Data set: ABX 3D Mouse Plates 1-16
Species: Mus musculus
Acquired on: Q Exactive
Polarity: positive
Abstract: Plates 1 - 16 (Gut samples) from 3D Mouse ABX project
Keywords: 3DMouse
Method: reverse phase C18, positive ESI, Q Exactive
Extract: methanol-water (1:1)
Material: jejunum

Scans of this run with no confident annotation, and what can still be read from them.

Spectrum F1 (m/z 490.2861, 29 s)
70.0655 346 C4H8N+
72.0811 391 C4H10N+
74.0603 143 C3H8NO+
84.0446 296 C4H6NO+
84.0810 999 C5H10N+
86.0966 989 C5H12N+
98.0965 560 C6H12N+
101.0710 195 C4H9N2O+
102.0550 192 C4H8NO2+
129.1023 601 C6H13N2O+
130.0500 165 C5H8NO3+
143.1181 255 C7H15N2O+
147.0766 224 C5H11N2O3+
147.1128 160 C6H15N2O2+
157.1339 149 C8H17N2O+
175.1197 142 C6H15N4O2+
187.1442 277 C9H19N2O2+
201.0872 133 C8H13N2O4+
217.0824 137 C8H13N2O5+
231.0976 143 C9H15N2O5+
258.1087 140 C10H16N3O5+
490.2880 662 precursor
Interpretation: Ion C21H40N5O8+, likely [M+H]+ of C21H39N5O8; structure open. A better scan would help confirm this.
Structure candidates for C21H39N5O8 [M+H]+, most likely first: CC(C)CC(N)C(=O)NC(C(=O)NC(CCC(=O)O)C(=O)NC(CCCCN)C(=O)O)C(C)O (in silico) 6%; CCC(C)C(N)C(=O)NC(C(=O)NC(CCC(=O)O)C(=O)NC(CCCCN)C(=O)O)C(C)O (in silico) 4%; none of these 90%

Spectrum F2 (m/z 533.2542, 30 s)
70.0655 610 C4H8N+
72.0812 377 C4H10N+
74.0605 150 C3H8NO+
84.0446 309 C4H6NO+
84.0810 489 C5H10N+
86.0966 999 C5H12N+
87.0555 198 C3H7N2O+
101.0711 360 C4H9N2O+
102.0551 230 C4H8NO2+
110.0714 237 C5H8N3+
112.0505 330 C4H6N3O+
129.1024 532 C6H13N2O+
130.0503 185 C5H8NO3+
143.1186 161 C7H15N2O+
147.0767 246 C5H11N2O3+
148.0605 164 C5H10NO4+
172.0721 183 C6H10N3O3+
173.1288 324 C8H17N2O2+
187.1445 985 C9H19N2O2+
201.1242 231 C9H17N2O3+
215.1399 212 C10H19N2O3+
217.0821 167 C8H13N2O5+
Interpretation: Ion C21H37N6O10+, likely [M+H]+ of C21H36N6O10; structure open.

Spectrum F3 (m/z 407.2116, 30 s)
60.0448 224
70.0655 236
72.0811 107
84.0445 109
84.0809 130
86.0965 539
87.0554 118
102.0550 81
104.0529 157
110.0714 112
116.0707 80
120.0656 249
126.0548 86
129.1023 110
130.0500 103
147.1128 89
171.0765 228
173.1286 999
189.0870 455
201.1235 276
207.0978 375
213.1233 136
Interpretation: By mass alone: 173.1286 C8H17N2O2+, 171.0765 C7H11N2O3+, 147.1128 C6H15N2O2+, 130.0500 C5H8NO3+, 129.1023 C6H13N2O+, 126.0548 C6H8NO2+, 120.0656 C4H10NO3+, 116.0707 C5H10NO2+, 110.0714 C5H8N3+, 102.0550 C4H8NO2+, 87.0554 C3H7N2O+, 86.0965 C5H12N+, 84.0809 C5H10N+, 84.0445 C4H6NO+, 72.0811 C4H10N+, 70.0655 C4H8N+, 60.0448 C2H6NO+.

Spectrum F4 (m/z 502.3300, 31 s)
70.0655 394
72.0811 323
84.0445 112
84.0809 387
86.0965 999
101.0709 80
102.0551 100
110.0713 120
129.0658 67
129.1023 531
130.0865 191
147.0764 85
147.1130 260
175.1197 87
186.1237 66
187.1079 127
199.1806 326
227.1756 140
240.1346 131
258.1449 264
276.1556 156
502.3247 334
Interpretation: By mass alone: 147.1130 C6H15N2O2+, 147.0764 C5H11N2O3+, 130.0865 C6H12NO2+, 129.1023 C6H13N2O+, 129.0658 C5H9N2O2+, 110.0713 C5H8N3+, 102.0551 C4H8NO2+, 101.0709 C4H9N2O+, 86.0965 C5H12N+, 84.0809 C5H10N+, 84.0445 C4H6NO+, 72.0811 C4H10N+, 70.0655 C4H8N+. Tentative formulas, best first: C25H48N3O5S+ (97% of fragment height).

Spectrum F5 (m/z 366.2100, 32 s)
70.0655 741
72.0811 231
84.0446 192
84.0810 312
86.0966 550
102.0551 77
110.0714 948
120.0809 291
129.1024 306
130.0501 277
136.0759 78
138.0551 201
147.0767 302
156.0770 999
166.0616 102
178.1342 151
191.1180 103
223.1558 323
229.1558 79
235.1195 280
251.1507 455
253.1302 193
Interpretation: By mass alone: 156.0770 C6H10N3O2+, 147.0767 C5H11N2O3+, 138.0551 C7H8NO2+, 136.0759 C8H10NO+, 130.0501 C5H8NO3+, 129.1024 C6H13N2O+, 120.0809 C8H10N+, 110.0714 C5H8N3+, 102.0551 C4H8NO2+, 86.0966 C5H12N+, 84.0810 C5H10N+, 84.0446 C4H6NO+, 72.0811 C4H10N+, 70.0655 C4H8N+.

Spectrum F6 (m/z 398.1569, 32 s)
70.0656 260 C4H8N+
72.0812 189 C4H10N+
74.0604 275 C3H8NO+
84.0446 160 C4H6NO+
84.0810 178 C5H10N+
86.0966 332 C5H12N+
88.0395 91 C3H6NO2+
102.0552 91 C4H8NO2+
110.0715 999 C5H8N3+
120.0809 133 C8H10N+
126.0552 83 C6H8NO2+
129.0660 203 C5H9N2O2+
129.1025 129 C6H13N2O+
136.0760 460 C8H10NO+
145.0976 85 C6H13N2O2+
156.0770 429 C6H10N3O2+
165.0551 165 C9H9O3+
171.0768 401 C7H11N2O3+
182.0815 372 C9H12NO3+
189.0873 419 C7H13N2O4+
217.0825 428 C8H13N2O5+
267.1092 90
Interpretation: Tentatively Thr-Asp-Tyr, CC(O)C(N)C(=O)NC(CC(=O)O)C(=O)NC(Cc1ccc(O)cc1)C(=O)O or a related isomer (C17H23N3O8, [M+H]+). Class: Polypeptides.
Structure candidates for C17H23N3O8 [M+H]+, most likely first: Thr-Asp-Tyr, CC(O)C(N)C(=O)NC(CC(=O)O)C(=O)NC(Cc1ccc(O)cc1)C(=O)O 55%; none of these 45%

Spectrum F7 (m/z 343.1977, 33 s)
70.0655 999 C4H8N+
72.0812 182 C4H10N+
74.0604 61 C3H8NO+
84.0446 75 C4H6NO+
84.0810 179 C5H10N+
86.0966 501 C5H12N+
110.0715 456 C5H8N3+
111.0748 51
116.0708 270 C5H10NO2+
129.1024 184 C6H13N2O+
141.1024 57 C7H13N2O+
156.0769 89 C6H10N3O2+
183.1130 117 C9H15N2O2+
183.1494 71 C10H19N2O+
187.1080 59 C8H15N2O3+
196.0608 59 C9H10NO4+
199.1079 124 C9H15N2O3+
213.0871 80 C9H13N2O4+
215.1395 173 C10H19N2O3+
226.1191 58 C10H16N3O3+
227.1028 128 C10H15N2O4+
228.1346 151 C10H18N3O3+
Interpretation: Tentatively Leu-Asn-Pro, CC(C)CC(N)C(=O)NC(CC(N)=O)C(=O)N1CCCC1C(=O)O or a related isomer (C15H26N4O5, [M+H]+).
Structure candidates for C15H26N4O5 [M+H]+, most likely first: Leu-Asn-Pro, CC(C)CC(N)C(=O)NC(CC(N)=O)C(=O)N1CCCC1C(=O)O 38%; Ile-Asn-Pro, CCC(C)C(N)C(=O)NC(CC(N)=O)C(=O)N1CCCC1C(=O)O 7%; none of these 55%

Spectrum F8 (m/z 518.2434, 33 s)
70.0656 627 C4H8N+
72.0812 576 C4H10N+
84.0446 513 C4H6NO+
84.0810 796 C5H10N+
86.0966 999 C5H12N+
87.0555 194 C3H7N2O+
101.0711 206 C4H9N2O+
102.0551 520 C4H8NO2+
110.0715 257 C5H8N3+
129.0661 262 C5H9N2O2+
129.1025 679 C6H13N2O+
130.0501 290 C5H8NO3+
147.0766 220 C5H11N2O3+
148.0605 167 C5H10NO4+
173.0920 210 C7H13N2O3+
196.1447 281 C10H18N3O+
197.1286 391 C10H17N2O2+
201.0870 155 C8H13N2O4+
214.1555 148 C10H20N3O2+
216.0984 165 C8H14N3O4+
241.0814 185 C10H13N2O5+
259.0924 263 C10H15N2O6+
Interpretation: Best ion formula, uncertain: C21H36N5O10+.
